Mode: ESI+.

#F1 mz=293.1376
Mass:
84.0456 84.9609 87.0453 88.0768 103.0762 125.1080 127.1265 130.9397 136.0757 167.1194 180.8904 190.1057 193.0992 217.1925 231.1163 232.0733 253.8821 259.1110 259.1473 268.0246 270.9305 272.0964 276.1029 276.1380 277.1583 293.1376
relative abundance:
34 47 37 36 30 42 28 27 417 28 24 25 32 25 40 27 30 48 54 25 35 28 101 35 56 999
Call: Likely formula C15H18N4O ([M+Na]+, ion C15H18N4NaO+). This ion alone may not settle the call. It comes off at 100 s.
Fragment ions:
- 88.0768: C4H10NO+
- 125.1080: C7H13N2+
- 136.0757: C8H10NO+
- 232.0733: C14H11NNaO+ loss of CH7N3
- 293.1376: precursor

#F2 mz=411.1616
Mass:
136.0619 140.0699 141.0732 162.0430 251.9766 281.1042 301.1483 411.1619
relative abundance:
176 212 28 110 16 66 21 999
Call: Likely formula C16H22N6O7 ([M+H]+, ion C16H23N6O7+). This scan alone may not settle the call. It comes off at 102 s.
Fragment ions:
- 136.0619: C5H6N5+
- 162.0430: C8H6N2O2+•
- 281.1042: C15H13N4O2+
- 411.1619: precursor

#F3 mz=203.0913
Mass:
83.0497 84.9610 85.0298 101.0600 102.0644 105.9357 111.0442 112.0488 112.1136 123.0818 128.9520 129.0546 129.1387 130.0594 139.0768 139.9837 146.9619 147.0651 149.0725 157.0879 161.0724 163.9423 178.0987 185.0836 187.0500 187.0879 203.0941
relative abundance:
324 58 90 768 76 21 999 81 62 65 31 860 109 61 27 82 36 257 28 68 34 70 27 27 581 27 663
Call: Candidate ion formulas, none certain: C9H15O5+ (score 0.89, explains 47%). If right, neutral C9H14O5, [M+H]+. Under C9H15O5+: fragments: 147.0651 C6H11O4+, 129.0546 C6H9O3+, 111.0442 C6H7O2+, 101.0600 C5H9O2+, 83.0497 C5H7O+. It comes off at 102 s.

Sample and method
Source: Homo sapiens
Acquired on: Q Exactive
Study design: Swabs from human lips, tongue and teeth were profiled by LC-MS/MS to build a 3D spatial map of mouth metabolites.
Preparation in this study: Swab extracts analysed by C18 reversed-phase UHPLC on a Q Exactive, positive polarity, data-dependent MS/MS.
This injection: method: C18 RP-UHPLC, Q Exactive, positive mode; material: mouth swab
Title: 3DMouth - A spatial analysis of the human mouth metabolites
